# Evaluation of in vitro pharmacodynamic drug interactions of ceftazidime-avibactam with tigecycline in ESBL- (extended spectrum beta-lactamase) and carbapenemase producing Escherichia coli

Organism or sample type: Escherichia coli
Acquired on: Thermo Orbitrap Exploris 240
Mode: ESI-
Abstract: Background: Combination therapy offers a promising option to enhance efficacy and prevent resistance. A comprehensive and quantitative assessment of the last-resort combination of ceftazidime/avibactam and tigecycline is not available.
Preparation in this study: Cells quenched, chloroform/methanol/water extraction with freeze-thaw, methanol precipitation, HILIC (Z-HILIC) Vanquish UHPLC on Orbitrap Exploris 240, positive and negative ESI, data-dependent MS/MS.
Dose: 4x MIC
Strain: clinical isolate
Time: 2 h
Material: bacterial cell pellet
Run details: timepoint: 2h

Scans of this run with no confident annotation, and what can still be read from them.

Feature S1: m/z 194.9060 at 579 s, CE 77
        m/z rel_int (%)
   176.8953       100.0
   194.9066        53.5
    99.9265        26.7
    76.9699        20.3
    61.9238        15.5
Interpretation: Reads as inorganic or metal-containing ion.

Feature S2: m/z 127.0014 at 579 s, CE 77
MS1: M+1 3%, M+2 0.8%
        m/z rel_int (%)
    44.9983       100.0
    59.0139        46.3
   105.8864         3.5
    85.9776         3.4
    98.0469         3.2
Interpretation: Reads as salt cluster ion (C3H4O4Na-). This scan alone may not settle the call.

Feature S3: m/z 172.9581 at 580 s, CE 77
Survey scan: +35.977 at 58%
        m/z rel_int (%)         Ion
   154.9476       100.0 C2H3O4S2- (H2O lost)
    76.9703        32.2 CHO2S- (CH4O3S lost)
    94.9883        11.5
   168.0734         9.0
    58.9687         8.0
Interpretation: Ion formula probably C2H5O5S2-.

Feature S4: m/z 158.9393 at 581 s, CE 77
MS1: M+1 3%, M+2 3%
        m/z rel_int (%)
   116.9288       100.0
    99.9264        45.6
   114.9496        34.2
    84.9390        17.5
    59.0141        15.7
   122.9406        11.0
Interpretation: Reads as inorganic or metal-containing ion.

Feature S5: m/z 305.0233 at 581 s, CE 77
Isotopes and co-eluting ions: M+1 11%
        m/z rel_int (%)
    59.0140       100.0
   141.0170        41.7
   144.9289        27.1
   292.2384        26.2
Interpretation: Reads as salt cluster ion (C8H12O8Na3-). This scan alone may not settle the call.

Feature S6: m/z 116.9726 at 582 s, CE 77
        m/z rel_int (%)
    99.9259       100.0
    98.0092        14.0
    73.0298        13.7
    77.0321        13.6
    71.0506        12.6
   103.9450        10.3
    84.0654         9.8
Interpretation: Unassigned. The spectrum may be mixed.

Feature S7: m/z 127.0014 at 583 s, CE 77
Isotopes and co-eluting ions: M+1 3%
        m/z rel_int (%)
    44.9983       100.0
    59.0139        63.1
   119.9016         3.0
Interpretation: Reads as salt cluster ion (C3H4O4Na-). This scan alone may not settle the call.

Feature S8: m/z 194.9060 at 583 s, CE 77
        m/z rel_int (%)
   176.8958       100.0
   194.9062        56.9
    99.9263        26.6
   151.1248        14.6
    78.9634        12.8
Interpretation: Reads as inorganic or metal-containing ion.

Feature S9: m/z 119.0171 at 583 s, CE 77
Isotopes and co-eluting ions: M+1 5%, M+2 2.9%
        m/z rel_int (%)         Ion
   119.0170       100.0 C4H7O2S- (precursor)
    76.9702        56.2 CHO2S- (C3H6 lost)
    60.9751        10.1 CHOS- (C3H6O lost)
   101.0068         7.5 C4H5OS- (H2O lost)
    86.0118         6.6
Interpretation: Ion formula probably C4H7O2S-. Likely class: Sulfonyls.

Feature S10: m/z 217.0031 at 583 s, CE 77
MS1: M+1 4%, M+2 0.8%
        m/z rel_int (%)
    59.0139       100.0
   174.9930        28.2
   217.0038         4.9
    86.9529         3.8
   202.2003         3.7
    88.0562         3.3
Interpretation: Ranked ion formulas (unconfirmed): C4H11O6P2- (73% of fragment height). If right, neutral C4H12O6P2, [M-H]-. Under C4H11O6P2-: fragment formulas: 174.9930 C2H9O5P2-, 59.0139 C2H3O2-. Neutral losses: C2H2O to 174.9930.

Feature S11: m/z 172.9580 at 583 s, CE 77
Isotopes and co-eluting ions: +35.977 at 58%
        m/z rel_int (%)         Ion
   154.9476       100.0 C2H3O4S2- (H2O lost)
    76.9703        22.6 CHO2S- (CH4O3S lost)
   167.8732         8.4
    77.0973         7.0
Interpretation: Ion formula probably C2H5O5S2-.

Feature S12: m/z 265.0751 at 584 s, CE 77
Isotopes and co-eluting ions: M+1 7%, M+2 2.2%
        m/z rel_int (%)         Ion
    59.0139       100.0   C2H3O2-
   224.0766        23.5
   114.0593        21.0
   199.8674        19.9
   242.1982        18.8
Interpretation: Ion formula probably C10H17O6S-.

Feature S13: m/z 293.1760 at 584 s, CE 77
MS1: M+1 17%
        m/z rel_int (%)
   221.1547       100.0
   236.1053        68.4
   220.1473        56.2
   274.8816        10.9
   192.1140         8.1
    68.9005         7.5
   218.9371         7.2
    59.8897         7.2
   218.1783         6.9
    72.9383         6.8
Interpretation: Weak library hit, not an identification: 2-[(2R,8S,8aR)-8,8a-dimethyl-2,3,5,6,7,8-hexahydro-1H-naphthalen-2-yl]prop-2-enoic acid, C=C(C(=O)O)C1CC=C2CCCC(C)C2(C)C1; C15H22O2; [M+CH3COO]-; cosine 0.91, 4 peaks. Ranked ion formulas (unconfirmed): C17H25O4- (57% of fragment height).

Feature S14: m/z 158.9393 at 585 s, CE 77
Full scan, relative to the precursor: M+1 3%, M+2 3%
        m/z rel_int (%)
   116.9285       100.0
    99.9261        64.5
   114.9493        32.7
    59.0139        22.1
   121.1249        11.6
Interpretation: Reads as inorganic or metal-containing ion.

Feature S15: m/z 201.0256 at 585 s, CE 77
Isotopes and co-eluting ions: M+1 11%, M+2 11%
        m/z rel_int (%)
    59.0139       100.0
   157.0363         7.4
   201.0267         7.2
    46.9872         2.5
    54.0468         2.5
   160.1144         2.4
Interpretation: Ranked ion formulas (unconfirmed): C5H13O4S2- (57% of fragment height).

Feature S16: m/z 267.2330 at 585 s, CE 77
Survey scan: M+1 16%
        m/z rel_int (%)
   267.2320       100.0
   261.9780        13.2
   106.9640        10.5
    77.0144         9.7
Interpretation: Ion formula probably C17H31O2-.

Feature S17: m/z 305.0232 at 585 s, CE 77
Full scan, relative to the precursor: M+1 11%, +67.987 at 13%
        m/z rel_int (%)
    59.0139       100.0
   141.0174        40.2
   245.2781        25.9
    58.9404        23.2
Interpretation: Reads as salt cluster ion (C8H12O8Na3-). This scan alone may not settle the call.

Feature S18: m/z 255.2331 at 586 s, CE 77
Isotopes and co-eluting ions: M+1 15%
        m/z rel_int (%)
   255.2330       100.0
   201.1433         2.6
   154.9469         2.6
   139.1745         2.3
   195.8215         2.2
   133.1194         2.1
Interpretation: Ion formula probably C16H31O2-. Possibly formed in the source.

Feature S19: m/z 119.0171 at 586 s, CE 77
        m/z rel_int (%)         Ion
   119.0171       100.0 C4H7O2S- (precursor)
    76.9701        70.8 CHO2S- (C3H6 lost)
    60.9755        13.8 CHOS- (C3H6O lost)
    59.9674         8.5
   101.9239         7.0
Interpretation: Ion formula probably C4H7O2S-. Likely class: Sulfonyls. The spectrum may be mixed.

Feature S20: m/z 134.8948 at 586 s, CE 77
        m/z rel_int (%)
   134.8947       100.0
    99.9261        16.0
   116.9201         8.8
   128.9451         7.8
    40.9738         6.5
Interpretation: Reads as inorganic or metal-containing ion. The spectrum may be mixed.

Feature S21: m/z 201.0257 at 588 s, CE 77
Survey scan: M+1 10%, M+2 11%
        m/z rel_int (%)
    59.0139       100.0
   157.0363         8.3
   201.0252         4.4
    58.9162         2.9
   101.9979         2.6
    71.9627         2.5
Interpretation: Ranked ion formulas (unconfirmed): C5H5N4O5- (73% of fragment height).

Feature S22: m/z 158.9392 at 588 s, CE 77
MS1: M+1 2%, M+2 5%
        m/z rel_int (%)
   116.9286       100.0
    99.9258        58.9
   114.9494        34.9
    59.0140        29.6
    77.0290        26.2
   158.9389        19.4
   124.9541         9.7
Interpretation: Reads as inorganic or metal-containing ion.
